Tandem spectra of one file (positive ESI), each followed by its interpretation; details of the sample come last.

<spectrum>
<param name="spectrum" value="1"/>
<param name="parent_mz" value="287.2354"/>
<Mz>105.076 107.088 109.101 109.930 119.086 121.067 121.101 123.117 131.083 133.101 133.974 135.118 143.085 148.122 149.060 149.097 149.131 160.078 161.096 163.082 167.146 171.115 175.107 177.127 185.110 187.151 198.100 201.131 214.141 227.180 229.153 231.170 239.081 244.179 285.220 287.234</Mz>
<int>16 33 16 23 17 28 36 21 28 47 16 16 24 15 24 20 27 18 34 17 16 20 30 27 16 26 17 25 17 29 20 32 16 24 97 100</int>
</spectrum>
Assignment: Ion formula probably C20H31O+. It comes off at 10.5 min.

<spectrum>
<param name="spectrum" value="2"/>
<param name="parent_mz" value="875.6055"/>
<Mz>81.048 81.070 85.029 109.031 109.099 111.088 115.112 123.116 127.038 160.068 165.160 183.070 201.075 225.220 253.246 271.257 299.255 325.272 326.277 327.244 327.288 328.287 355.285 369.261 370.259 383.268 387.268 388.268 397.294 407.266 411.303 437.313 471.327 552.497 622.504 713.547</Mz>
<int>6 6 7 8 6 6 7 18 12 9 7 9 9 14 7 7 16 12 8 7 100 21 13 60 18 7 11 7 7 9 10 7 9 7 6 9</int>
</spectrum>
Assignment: Ion formula probably C47H87O14+. Confidence 0.58. It comes off at 10.5 min.
Peak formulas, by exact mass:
81.070 = C6H9+
85.029 = C4H5O2+
115.112 = C7H15O+
123.116 = C9H15+
127.038 = C6H7O3+
201.075 = C9H13O5+
225.220 = C15H29O+
299.255 = C18H35O3+
325.272 = C20H37O3+
327.288 = C20H39O3+
355.285 = C21H39O4+
383.268 = C18H39O8+
387.268 = C28H35O+
397.294 = C23H41O5+
407.266 = C20H39O8+
411.303 = C31H39+
437.313 = C22H45O8+

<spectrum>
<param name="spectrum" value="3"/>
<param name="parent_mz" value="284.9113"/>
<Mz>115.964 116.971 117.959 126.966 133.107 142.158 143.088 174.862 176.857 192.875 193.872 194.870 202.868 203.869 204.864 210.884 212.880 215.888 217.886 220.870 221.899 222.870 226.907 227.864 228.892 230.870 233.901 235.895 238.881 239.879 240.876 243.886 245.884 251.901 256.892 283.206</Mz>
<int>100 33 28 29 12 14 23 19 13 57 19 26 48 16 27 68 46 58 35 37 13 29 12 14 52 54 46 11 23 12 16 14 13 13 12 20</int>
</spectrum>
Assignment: Reads as inorganic or metal-containing ion. Confidence 0.80. It comes off at 11.5 min.

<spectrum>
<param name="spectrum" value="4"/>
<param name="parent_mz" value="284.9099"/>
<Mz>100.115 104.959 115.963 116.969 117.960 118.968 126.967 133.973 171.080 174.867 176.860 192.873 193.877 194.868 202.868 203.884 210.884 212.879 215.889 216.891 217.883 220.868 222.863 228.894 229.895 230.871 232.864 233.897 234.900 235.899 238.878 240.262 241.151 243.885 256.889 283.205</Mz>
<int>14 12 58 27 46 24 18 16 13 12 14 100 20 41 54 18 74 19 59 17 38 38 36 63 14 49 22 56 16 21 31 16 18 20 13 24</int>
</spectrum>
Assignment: Reads as inorganic or metal-containing ion. A better scan would help confirm this. Confidence 0.76. It comes off at 12.2 min.

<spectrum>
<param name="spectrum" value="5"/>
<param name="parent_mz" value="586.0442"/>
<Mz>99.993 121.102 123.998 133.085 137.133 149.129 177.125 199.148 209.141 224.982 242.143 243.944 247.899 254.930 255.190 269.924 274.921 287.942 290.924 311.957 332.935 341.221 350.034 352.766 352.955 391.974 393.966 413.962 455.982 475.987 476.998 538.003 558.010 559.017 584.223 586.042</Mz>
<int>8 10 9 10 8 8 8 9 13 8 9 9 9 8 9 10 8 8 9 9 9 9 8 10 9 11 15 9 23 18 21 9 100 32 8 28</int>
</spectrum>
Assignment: Neutral losses: C2H4 to 558.010. Fragments with one fitting formula: 137.133 C10H17+, 121.102 C9H13+. No confident formula. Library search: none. It comes off at 10.3 min.

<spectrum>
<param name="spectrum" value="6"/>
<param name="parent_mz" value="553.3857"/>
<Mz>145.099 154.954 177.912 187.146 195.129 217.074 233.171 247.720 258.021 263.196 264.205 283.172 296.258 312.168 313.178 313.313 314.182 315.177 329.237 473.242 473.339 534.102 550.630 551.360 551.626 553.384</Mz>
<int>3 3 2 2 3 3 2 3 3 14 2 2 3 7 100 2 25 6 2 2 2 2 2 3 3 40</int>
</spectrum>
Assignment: Ion formula probably C30H58NaO5S+. Confidence 0.71. It comes off at 10.3 min.
Peak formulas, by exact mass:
263.196 = C15H28NaO2+
313.178 = C15H30NaO3S+
553.384 = precursor
Candidates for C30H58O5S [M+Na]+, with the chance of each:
Didodecyl 3,3'-sulphinylbispropionate, CCCCCCCCCCCCOC(=O)CC[S+]([O-])CCC(=O)OCCCCCCCCCCCC (0.37)
none of these (0.63)

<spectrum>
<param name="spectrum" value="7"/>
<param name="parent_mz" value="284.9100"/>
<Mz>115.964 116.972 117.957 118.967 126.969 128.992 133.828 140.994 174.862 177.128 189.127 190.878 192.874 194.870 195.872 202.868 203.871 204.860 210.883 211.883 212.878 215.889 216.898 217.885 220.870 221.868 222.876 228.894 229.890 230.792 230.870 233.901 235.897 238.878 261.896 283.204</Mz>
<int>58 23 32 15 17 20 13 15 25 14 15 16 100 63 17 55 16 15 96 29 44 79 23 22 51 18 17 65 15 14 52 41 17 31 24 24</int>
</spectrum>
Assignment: Reads as inorganic or metal-containing ion. A better scan would help confirm this. Confidence 0.78. It comes off at 10.9 min.

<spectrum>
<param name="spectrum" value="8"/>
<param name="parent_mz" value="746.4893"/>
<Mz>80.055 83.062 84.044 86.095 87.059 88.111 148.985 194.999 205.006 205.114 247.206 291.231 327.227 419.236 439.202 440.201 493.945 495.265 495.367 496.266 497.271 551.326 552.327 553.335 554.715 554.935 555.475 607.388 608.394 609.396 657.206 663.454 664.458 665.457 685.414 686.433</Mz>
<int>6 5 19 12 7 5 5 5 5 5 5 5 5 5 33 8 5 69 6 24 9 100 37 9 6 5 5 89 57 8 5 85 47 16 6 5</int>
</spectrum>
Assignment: Fragments with one fitting formula: 88.111 C5H14N+, 86.095 C5H12N+. No confident formula. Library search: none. It comes off at 11.5 min.

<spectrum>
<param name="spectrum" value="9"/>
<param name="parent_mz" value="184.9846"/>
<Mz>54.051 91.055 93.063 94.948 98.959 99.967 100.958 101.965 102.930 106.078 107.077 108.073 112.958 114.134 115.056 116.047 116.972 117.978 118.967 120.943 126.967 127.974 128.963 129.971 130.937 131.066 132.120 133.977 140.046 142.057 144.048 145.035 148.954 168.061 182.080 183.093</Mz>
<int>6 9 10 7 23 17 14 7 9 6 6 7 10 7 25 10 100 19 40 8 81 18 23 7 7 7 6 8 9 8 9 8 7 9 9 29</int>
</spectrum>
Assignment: Reads as inorganic or metal-containing ion. A better scan would help confirm this. Confidence 0.78. It comes off at 11.1 min.

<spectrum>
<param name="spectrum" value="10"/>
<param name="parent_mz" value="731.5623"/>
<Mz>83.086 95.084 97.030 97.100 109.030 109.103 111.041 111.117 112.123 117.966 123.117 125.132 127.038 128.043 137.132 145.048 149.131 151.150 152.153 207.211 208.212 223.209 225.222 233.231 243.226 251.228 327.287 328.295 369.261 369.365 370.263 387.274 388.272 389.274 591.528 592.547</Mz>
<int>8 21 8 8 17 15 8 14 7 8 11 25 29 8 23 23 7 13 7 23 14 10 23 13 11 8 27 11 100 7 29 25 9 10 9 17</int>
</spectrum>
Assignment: Ion formula probably C41H79O10+. Confidence 0.79. It comes off at 10.4 min.
Peak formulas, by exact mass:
83.086 = C6H11+
95.084 = C7H11+
97.100 = C7H13+
109.030 = C6H5O2+
109.103 = C8H13+
111.117 = C8H15+
123.117 = C9H15+
125.132 = C9H17+
127.038 = C6H7O3+
137.132 = C10H17+
145.048 = C6H9O4+
149.131 = C11H17+
207.211 = C15H27+
225.222 = C15H29O+
327.287 = C20H39O3+
387.274 = C21H39O6+
591.528 = C38H71O4+

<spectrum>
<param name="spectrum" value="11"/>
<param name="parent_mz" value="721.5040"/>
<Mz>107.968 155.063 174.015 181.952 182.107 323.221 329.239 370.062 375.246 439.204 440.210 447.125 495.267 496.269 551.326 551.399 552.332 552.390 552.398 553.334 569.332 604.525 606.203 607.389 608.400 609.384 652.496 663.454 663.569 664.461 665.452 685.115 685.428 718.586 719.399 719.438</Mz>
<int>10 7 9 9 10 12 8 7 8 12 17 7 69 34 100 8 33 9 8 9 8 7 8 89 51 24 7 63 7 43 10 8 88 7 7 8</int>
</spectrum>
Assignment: Ion formula probably C44H70N2O4P+. Another ion of the same compound would help confirm this. Confidence 0.82. It comes off at 11.6 min.
Peak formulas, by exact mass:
439.204 = C26H32O4P+
495.267 = C30H40O4P+
551.326 = C34H48O4P+
607.389 = C38H56O4P+
609.384 = C36H54N2O4P+
663.454 = C42H64O4P+

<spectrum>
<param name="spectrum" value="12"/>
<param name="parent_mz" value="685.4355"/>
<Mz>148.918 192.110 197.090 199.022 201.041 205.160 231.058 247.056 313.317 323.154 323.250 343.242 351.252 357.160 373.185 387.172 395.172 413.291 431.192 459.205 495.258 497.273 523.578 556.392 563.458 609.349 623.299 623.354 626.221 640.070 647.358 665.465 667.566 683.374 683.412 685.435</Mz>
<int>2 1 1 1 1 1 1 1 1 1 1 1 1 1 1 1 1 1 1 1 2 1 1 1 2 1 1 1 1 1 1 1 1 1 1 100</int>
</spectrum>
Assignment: Ion formula probably C42H63NaO4P+. Another ion of the same compound would help confirm this. It comes off at 11.5 min.

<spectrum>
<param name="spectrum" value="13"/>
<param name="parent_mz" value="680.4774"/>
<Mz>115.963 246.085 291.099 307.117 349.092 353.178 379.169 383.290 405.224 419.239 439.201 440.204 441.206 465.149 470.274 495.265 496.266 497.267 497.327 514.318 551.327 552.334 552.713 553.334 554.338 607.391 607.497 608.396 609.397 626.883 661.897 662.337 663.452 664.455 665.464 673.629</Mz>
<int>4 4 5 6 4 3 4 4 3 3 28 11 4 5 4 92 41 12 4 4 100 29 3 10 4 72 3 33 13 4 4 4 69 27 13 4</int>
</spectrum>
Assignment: Ion formula probably C42H67NO4P+. Class: Organic phosphoric acids and derivatives. Confidence 0.86. It comes off at 11.5 min.
Peak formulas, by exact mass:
439.201 = C26H32O4P+
495.265 = C30H40O4P+
551.327 = C34H48O4P+
607.391 = C38H56O4P+
663.452 = C42H64O4P+

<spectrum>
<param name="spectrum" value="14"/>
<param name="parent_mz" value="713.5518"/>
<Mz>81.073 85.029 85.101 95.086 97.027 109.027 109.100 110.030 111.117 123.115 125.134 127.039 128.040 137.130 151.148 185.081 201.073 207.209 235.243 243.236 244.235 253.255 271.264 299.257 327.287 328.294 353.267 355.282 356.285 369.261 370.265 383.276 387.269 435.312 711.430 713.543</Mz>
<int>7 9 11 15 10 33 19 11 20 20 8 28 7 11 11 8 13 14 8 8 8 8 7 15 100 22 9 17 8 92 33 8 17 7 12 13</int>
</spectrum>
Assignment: Ion formula probably C41H77O9+. Another ion of the same compound would help confirm this. Confidence 0.69. It comes off at 10.5 min.
Peak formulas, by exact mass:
85.029 = C4H5O2+
85.101 = C6H13+
95.086 = C7H11+
97.027 = C5H5O2+
109.027 = C6H5O2+
109.100 = C8H13+
111.117 = C8H15+
123.115 = C9H15+
125.134 = C9H17+
127.039 = C6H7O3+
151.148 = C11H19+
185.081 = C9H13O4+
207.209 = C15H27+
235.243 = C17H31+
253.255 = C17H33O+
271.264 = C17H35O2+
299.257 = C18H35O3+
327.287 = C20H39O3+
353.267 = C21H37O4+
355.282 = C21H39O4+
387.269 = C28H35O+

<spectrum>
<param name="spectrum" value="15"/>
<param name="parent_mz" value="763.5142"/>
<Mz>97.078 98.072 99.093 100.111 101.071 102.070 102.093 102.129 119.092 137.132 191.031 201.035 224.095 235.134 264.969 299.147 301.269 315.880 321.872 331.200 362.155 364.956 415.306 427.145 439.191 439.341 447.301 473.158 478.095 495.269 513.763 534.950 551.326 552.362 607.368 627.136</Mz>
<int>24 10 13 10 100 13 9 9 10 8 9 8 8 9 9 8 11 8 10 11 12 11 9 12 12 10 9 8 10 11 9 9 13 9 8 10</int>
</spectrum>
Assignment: Fragments with one fitting formula: 102.129 C6H16N+, 102.093 C5H12NO+, 101.071 C4H9N2O+, 100.111 C6H14N+, 99.093 C5H11N2+. No confident formula. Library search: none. It comes off at 11.6 min.

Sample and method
Source given for the study: environmental samples
Instrument: maXis
Preparation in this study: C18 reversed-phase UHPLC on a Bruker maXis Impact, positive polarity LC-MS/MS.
Material: bacterial isolate
Setting: cave
Project: Cave Bacteria Metabolic Profiling
